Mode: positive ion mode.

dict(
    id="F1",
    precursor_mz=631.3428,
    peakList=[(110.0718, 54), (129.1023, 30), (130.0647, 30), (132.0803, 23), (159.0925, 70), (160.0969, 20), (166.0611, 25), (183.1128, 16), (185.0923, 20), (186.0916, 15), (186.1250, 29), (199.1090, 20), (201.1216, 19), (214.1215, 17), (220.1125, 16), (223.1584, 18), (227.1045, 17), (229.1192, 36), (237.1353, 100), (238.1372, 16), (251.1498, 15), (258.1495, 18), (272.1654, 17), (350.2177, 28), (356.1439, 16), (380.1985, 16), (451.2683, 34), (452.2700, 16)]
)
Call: Fragments with one fitting formula: 132.0803 C9H10N+, 130.0647 C9H8N+. Eluted at 302 s.

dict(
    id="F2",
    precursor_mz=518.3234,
    peakList=[(104.1069, 12, "C5H14NO+"), (115.0496, 6), (146.9864, 5), (166.0590, 9), (184.0732, 100, "C5H15NO4P+"), (184.9758, 5), (185.0753, 8), (186.0914, 10, "C12H12NO+"), (207.1266, 7), (242.9675, 6), (244.1091, 5, "C11H19NO3P+"), (257.1038, 5), (284.9357, 5), (290.0382, 5), (310.1078, 5), (312.2557, 6), (338.0117, 6), (340.8738, 6), (341.2373, 8), (345.1812, 6, "C17H30O5P+"), (359.2459, 6), (361.6670, 5), (369.1981, 6), (399.2244, 5), (412.2445, 5, "C18H39NO7P+"), (431.2406, 7), (449.2603, 9), (457.2284, 7)]
)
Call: Tentatively the lipid LPC 18:3 (C26H48NO7P, [M+H]+). Eluted at 501 s.

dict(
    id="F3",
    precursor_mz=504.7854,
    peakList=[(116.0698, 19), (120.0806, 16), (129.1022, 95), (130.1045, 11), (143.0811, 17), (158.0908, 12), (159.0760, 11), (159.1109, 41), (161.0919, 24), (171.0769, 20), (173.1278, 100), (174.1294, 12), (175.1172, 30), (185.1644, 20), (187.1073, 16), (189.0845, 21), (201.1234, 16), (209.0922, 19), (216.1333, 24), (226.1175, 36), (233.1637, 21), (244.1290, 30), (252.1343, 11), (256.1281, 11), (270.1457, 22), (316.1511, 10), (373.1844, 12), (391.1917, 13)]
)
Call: Fragments with one fitting formula: 116.0698 C5H10NO2+. Eluted at 335 s.

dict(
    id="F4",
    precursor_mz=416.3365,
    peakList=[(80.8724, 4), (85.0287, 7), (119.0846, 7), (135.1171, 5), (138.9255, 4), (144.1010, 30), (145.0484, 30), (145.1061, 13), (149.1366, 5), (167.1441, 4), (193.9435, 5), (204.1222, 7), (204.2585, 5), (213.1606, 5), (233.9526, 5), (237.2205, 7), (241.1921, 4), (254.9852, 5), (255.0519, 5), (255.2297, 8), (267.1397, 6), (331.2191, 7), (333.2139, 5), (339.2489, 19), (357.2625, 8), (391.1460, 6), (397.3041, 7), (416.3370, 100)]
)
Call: Ion formula probably C23H46NO5+. Eluted at 510 s.

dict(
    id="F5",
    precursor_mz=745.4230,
    peakList=[(130.0671, 17), (136.0746, 11, "C8H10NO+"), (159.0908, 20, "C10H11N2+"), (160.0933, 14), (170.0600, 13, "C11H8NO+"), (183.1479, 11, "C10H19N2O+"), (200.1423, 16, "C14H18N+"), (202.0817, 17), (213.1228, 40, "C10H17N2O3+"), (227.1549, 18, "C15H19N2+"), (245.1848, 23, "C12H25N2O3+"), (255.1487, 20, "C16H19N2O+"), (269.1606, 16), (272.1754, 100, "C16H22N3O+"), (273.1768, 21), (287.1714, 26), (297.1547, 23), (300.1700, 28, "C17H22N3O2+"), (301.1640, 14), (315.1645, 37), (316.1756, 11), (383.2276, 11), (428.2476, 11), (446.2599, 30, "C19H36N5O7+"), (483.2303, 20), (501.2446, 25), (614.3225, 13, "C34H42N6O5+•"), (745.4194, 32, "C36H57N8O9+ precursor")]
)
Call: C36H57N8O9+; most likely C36H56N8O9 as [M+H]+. No structure assigned. Class: Polypeptides. A better scan would help confirm this. Eluted at 311 s.

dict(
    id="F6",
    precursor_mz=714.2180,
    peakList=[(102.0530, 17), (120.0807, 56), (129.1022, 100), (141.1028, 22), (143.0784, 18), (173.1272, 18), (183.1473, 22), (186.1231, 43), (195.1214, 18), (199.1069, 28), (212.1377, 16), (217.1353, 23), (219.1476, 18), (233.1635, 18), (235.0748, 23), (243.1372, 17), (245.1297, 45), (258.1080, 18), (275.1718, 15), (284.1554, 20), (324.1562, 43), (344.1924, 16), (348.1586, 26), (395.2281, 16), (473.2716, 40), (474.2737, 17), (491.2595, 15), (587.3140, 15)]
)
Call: Fragments with one fitting formula: 141.1028 C7H13N2O+. Eluted at 339 s.

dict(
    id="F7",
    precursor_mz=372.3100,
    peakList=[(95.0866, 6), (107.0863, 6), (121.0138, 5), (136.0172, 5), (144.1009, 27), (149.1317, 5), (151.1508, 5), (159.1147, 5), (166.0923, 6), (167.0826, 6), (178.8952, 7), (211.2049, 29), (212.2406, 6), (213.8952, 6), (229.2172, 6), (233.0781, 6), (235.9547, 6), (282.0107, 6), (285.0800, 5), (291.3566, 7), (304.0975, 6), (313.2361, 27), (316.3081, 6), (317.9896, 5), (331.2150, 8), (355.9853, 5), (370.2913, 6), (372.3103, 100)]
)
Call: Ion formula probably C21H42NO4+. Eluted at 517 s.

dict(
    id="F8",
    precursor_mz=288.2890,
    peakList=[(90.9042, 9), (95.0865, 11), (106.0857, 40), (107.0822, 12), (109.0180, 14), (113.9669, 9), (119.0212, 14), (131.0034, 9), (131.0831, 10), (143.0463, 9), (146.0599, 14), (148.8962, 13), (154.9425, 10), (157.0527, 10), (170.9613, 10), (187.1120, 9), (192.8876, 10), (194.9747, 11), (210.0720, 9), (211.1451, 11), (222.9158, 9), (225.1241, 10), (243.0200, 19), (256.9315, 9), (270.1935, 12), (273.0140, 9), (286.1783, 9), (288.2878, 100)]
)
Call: Ion formula probably C17H38NO2+. Eluted at 443 s.

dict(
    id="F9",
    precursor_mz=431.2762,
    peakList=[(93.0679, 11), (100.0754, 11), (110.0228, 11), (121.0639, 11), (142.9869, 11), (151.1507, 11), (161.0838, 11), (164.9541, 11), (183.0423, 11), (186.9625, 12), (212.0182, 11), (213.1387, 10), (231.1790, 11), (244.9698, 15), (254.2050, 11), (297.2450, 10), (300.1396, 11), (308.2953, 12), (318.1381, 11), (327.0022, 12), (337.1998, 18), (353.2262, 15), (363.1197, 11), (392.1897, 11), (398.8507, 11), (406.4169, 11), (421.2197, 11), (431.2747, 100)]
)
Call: Ion formula probably C24H40NaO5+. This ion alone may not settle the call. Some main peaks are unassigned, so the spectrum may be mixed. Eluted at 427 s.

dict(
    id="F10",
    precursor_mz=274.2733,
    peakList=[(96.9152, 2), (102.0909, 10, "C5H12NO+"), (106.0861, 14, "C4H12NO2+"), (107.0862, 2, "C8H11+"), (143.0873, 2), (150.0262, 2), (152.9465, 2), (156.1398, 2), (160.0511, 2), (170.9590, 2), (188.9736, 3), (193.9795, 2), (203.1634, 2), (210.9486, 2), (211.9826, 2), (212.2371, 5, "C14H30N+ (C2H6O2 lost)"), (213.2471, 2), (230.0922, 2), (230.2473, 3, "C14H32NO+ (C2H4O lost)"), (234.1290, 2), (252.0639, 2), (254.1944, 2), (255.8524, 2), (256.2628, 31, "C16H34NO+ (H2O lost)"), (257.2638, 2), (258.2681, 2), (260.9359, 2), (274.2734, 100, "C16H36NO2+ precursor")]
)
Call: Composition C16H36NO2+; not identified further. Eluted at 424 s.
Possible structures (probability): Palmitic acid, CCCCCCCCCCCCCCCC(=O)O as [M+NH4]+, p=0.26 | Lauryldiethanolamine, CCCCCCCCCCCCN(CCO)CCO as [M+H]+, p=0.07 | none of these, p=0.67

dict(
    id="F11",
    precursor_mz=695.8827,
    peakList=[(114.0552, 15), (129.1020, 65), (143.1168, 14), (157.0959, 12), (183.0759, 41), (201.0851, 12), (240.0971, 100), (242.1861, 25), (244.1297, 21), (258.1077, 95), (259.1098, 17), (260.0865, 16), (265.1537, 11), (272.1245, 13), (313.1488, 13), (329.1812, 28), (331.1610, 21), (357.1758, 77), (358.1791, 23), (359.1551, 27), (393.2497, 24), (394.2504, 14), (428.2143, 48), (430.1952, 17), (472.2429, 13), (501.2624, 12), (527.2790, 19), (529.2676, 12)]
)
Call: Fragments with one fitting formula: 114.0552 C5H8NO2+. Eluted at 315 s.

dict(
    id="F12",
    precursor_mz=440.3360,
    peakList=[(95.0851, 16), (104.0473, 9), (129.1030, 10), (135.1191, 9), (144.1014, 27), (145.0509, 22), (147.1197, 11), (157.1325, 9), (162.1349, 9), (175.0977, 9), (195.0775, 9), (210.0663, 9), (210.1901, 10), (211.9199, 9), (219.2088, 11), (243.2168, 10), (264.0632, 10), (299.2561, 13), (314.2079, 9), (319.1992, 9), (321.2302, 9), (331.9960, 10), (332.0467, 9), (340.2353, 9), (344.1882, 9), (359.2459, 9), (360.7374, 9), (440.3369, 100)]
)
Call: Ion formula probably C25H46NO5+. Eluted at 497 s.

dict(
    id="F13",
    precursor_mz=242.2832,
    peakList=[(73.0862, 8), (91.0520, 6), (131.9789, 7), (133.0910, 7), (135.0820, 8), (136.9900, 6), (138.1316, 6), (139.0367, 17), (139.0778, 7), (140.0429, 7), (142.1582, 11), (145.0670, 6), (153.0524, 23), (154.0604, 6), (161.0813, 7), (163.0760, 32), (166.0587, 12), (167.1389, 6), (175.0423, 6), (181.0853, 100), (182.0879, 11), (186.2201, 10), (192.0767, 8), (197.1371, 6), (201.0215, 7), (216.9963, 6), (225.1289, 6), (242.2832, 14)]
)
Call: Ion formula probably C16H36N+. Some main peaks are unassigned, so the spectrum may be mixed. Eluted at 373 s.

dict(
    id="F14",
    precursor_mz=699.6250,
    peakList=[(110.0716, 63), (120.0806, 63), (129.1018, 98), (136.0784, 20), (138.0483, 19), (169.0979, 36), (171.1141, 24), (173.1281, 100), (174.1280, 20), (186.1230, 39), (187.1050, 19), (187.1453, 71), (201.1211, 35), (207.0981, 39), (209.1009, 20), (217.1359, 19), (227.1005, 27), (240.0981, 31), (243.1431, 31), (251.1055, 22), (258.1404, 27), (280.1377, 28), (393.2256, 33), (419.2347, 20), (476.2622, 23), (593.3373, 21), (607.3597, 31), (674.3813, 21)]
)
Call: Fragments with one fitting formula: 174.1280 C12H16N+. Eluted at 338 s.

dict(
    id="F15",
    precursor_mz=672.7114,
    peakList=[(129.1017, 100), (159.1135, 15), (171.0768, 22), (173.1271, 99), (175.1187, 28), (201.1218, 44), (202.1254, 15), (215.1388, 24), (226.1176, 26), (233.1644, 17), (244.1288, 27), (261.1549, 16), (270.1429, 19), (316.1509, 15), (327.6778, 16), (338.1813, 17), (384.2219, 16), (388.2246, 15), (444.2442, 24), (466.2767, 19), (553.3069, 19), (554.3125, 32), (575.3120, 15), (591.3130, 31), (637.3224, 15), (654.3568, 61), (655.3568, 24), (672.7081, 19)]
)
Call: Not annotated. Eluted at 333 s.

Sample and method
Organism: Homo sapiens
Mass spectrometer: maXis
Preparation in this study: C18 reversed-phase LC-MS/MS, positive polarity, maXis instrument.
This injection: material: stool; method: C18 LC-MS/MS, positive mode, maXis; clinical group: inflammatory bowel disease
Study: IBD Biobank Stool Samples - C18-LC-MS/MS Positive Polarity
Tags: Human, IBD, Stool
MassIVE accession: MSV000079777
